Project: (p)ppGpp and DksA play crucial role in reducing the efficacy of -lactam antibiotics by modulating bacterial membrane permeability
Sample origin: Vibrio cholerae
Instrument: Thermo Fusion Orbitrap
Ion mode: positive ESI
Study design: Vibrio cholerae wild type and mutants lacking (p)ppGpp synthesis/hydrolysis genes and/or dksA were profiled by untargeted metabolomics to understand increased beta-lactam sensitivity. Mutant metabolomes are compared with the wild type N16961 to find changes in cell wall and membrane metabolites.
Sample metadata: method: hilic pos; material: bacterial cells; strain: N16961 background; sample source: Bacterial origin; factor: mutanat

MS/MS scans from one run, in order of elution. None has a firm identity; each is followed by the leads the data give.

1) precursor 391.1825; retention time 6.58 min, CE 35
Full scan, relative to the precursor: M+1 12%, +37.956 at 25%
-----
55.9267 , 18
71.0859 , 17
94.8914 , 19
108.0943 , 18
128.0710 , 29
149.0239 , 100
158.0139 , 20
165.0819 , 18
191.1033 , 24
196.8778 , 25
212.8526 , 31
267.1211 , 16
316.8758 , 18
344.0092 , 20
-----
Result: Ion C15H27N4O8+, likely [M+H]+ of C15H26N4O8; structure open. This scan alone may not settle the call.
Assigned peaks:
71.0859 C5H11+
128.0710 C6H10NO2+
149.0239 C8H5O3+
191.1033 C7H15N2O4+
Structure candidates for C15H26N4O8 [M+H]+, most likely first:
33% alanyl-gamma-glutamyl-meso-diaminopimelic acid, CC(N)C(=O)NC(CCC(=O)NC(CCCC(N)C(=O)O)C(=O)O)C(=O)O
3% CC(N)C(=O)NC(CCC(=O)O)C(=O)NC(CCCC(N)C(=O)O)C(=O)O
64% other

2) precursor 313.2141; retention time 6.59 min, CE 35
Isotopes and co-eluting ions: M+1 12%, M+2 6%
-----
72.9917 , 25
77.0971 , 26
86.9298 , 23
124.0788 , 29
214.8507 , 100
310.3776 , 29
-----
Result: The ion is C16H34KO3+. This ion alone may not settle the call. Much of the strong signal is not assigned to this ion.

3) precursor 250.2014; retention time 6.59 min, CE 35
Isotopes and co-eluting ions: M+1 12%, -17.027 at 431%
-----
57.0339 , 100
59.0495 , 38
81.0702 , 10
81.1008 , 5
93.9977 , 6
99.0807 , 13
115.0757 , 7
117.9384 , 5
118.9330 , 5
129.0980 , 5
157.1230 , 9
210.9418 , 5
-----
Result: Ion formula probably C12H28NO4+.
Assigned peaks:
57.0339 C3H5O+
59.0495 C3H7O+
81.0702 C6H9+
99.0807 C6H11O+
115.0757 C6H11O2+
157.1230 C9H17O2+ loss of C3H11NO2
Structure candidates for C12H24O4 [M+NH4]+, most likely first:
31% C=CCOCC(C)OCC(C)OCC(C)O
5% 2-[2-(2-prop-2-enoxypropoxy)propoxy]propan-1-ol, C=CCOC(C)COC(C)COC(C)CO
64% other

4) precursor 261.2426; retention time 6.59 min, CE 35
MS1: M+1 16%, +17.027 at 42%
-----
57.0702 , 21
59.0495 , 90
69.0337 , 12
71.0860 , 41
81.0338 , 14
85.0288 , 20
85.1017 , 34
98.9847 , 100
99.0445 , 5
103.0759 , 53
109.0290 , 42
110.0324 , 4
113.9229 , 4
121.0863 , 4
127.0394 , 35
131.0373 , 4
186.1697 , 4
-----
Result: The ion is C15H33O3+. Likely class: Organooxygen compounds.
Assigned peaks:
57.0702 C4H9+
59.0495 C3H7O+
69.0337 C4H5O+
71.0860 C5H11+
85.1017 C6H13+
103.0759 C5H11O2+
121.0863 C5H13O3+

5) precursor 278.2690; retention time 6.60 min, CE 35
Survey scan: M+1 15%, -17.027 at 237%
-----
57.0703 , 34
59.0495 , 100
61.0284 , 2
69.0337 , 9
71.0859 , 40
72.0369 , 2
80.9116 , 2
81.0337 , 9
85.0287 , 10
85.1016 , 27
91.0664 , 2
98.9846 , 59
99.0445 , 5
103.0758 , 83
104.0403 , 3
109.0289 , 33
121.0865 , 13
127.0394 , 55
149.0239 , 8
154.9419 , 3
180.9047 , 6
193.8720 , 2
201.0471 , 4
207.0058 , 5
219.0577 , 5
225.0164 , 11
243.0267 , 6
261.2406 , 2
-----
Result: Tentatively 1-[2-(2-methoxyethoxy)ethoxy]decane, CCCCCCCCCCOCCOCCOC or a related isomer (C15H32O3, [M+NH4]+).
Assigned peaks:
57.0703 C4H9+
59.0495 C3H7O+
69.0337 C4H5O+
71.0859 C5H11+
85.1016 C6H13+
103.0758 C5H11O2+
121.0865 C5H13O3+
Structure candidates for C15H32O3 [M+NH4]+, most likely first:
63% 1-[2-(2-methoxyethoxy)ethoxy]decane, CCCCCCCCCCOCCOCCOC
37% other

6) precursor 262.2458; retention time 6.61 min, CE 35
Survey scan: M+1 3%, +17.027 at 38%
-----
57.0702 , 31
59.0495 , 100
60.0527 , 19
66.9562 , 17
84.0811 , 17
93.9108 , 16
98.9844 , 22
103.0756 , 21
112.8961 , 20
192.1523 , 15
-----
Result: No confident match or formula.

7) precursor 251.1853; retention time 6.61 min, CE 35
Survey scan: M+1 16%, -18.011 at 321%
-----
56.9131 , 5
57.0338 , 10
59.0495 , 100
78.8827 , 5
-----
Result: Tentatively Tetrapropylene glycol, CC(O)COC(C)COC(C)COC(C)CO (C12H26O5, [M+H]+). Likely class: Organooxygen compounds.
Assigned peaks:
57.0338 C3H5O+
59.0495 C3H7O+
Structure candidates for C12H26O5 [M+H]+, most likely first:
56% Tetrapropylene glycol, CC(O)COC(C)COC(C)COC(C)CO
9% CC(O)COC(C)COCC(C)OCC(C)O
6% CCC(O)OC(C)COCC(C)OC(O)CC
3% 1-[2-[2-(2-hydroxypropoxy)propoxy]propoxy]propan-2-ol, CC(O)COCC(C)OCC(C)OCC(C)O
26% other

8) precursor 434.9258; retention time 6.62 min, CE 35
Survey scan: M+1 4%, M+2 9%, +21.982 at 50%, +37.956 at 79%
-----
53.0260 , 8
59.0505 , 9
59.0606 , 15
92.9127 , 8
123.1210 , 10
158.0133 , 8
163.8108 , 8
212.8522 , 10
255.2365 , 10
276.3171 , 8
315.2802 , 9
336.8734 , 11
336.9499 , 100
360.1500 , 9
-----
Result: Reads as inorganic or metal-containing ion. This scan alone may not settle the call.

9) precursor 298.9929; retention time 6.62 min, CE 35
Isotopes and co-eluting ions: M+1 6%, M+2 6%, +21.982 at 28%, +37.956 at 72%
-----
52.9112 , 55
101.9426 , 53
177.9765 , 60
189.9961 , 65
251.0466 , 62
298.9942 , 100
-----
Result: The ion is C6H13KO9P+. This ion alone may not settle the call. Much of the strong signal is not assigned to this ion.

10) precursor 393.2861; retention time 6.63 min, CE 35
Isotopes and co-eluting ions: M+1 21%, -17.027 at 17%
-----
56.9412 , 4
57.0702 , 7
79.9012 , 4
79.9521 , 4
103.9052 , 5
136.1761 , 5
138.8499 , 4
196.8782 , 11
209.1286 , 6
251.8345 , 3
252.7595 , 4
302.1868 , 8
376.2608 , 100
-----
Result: Ion formula probably C21H37N4O3+. This scan alone may not settle the call.
Assigned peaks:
57.0702 C4H9+
209.1286 C11H17N2O2+
376.2608 C21H34N3O3+ loss of NH3

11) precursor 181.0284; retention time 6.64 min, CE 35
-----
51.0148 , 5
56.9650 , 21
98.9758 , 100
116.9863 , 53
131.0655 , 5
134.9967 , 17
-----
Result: Reads as inorganic or metal-containing ion.

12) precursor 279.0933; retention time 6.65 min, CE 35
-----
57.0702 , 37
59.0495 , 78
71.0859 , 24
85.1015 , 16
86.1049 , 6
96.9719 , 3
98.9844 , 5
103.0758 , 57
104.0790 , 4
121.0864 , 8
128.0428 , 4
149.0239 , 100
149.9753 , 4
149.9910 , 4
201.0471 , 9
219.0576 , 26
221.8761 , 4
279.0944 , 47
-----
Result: Ion formula probably C18H16OP+. The spectrum may be mixed.

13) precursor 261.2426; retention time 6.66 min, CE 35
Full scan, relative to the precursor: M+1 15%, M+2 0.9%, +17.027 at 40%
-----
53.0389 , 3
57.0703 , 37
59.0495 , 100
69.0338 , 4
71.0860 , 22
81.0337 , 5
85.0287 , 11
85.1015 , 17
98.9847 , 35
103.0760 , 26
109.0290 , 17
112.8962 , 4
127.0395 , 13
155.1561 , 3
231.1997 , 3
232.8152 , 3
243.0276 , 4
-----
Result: Tentatively 1-[2-(2-methoxyethoxy)ethoxy]decane, CCCCCCCCCCOCCOCCOC or a related isomer (C15H32O3, [M+H]+). Likely class: Organooxygen compounds.
Assigned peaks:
57.0703 C4H9+
59.0495 C3H7O+
69.0338 C4H5O+
71.0860 C5H11+
85.1015 C6H13+
103.0760 C5H11O2+
Structure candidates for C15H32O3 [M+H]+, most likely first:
63% 1-[2-(2-methoxyethoxy)ethoxy]decane, CCCCCCCCCCOCCOCCOC
37% other

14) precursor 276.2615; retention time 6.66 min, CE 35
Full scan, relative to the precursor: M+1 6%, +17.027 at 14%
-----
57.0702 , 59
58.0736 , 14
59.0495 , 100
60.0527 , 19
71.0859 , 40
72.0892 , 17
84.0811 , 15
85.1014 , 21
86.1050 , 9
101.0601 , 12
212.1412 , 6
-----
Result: Unassigned.

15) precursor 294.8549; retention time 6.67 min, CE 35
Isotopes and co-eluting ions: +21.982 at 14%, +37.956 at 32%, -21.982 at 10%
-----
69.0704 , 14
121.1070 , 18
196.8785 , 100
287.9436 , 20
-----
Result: Reads as inorganic or metal-containing ion.

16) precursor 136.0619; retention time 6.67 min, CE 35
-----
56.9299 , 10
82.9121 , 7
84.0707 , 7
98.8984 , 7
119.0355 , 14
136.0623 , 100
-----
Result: The ion is C5H6N5+.

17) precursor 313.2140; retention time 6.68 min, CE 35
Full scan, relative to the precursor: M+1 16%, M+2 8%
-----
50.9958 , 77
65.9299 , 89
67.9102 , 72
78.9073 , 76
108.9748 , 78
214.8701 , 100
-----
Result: The ion is C16H34KO3+. This ion alone may not settle the call. Much of the strong signal is not assigned to this ion.

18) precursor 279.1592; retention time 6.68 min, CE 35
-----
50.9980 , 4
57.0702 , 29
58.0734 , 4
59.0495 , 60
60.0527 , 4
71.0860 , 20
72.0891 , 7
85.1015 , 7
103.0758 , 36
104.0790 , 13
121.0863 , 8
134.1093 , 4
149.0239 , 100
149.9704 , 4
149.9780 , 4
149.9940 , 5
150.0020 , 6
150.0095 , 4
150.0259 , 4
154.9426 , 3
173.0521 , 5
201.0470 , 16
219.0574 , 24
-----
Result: Ion C16H23O4+, likely [M+H]+ of C16H22O4; structure open. Likely class: Benzene and substituted derivatives. The spectrum may be mixed.
Assigned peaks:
57.0702 C4H9+
59.0495 C3H7O+
71.0860 C5H11+
85.1015 C6H13+
103.0758 C5H11O2+
121.0863 C5H13O3+
149.0239 C8H5O3+
Structure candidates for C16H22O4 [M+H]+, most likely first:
4% Dibutyl phthalate, CCCCOC(=O)c1ccccc1C(=O)OCCCC
4% Octyl hydrogen phthalate, CCCCCCCCOC(=O)c1ccccc1C(=O)O
4% Diisobutyl phthalate, CC(C)COC(=O)c1ccccc1C(=O)OCC(C)C
88% other

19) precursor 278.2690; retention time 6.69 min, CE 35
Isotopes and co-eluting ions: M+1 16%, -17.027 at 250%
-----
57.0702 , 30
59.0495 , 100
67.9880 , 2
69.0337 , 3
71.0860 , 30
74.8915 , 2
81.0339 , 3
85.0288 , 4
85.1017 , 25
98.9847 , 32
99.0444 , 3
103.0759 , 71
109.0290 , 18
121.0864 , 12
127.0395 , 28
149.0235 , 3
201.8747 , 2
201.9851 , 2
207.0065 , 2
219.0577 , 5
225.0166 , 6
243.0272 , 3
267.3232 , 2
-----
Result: Tentatively 1-[2-(2-methoxyethoxy)ethoxy]decane, CCCCCCCCCCOCCOCCOC or a related isomer (C15H32O3, [M+NH4]+).
Assigned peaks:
57.0702 C4H9+
59.0495 C3H7O+
71.0860 C5H11+
85.1017 C6H13+
103.0759 C5H11O2+
121.0864 C5H13O3+
Structure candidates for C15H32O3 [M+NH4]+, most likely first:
63% 1-[2-(2-methoxyethoxy)ethoxy]decane, CCCCCCCCCCOCCOCCOC
37% other
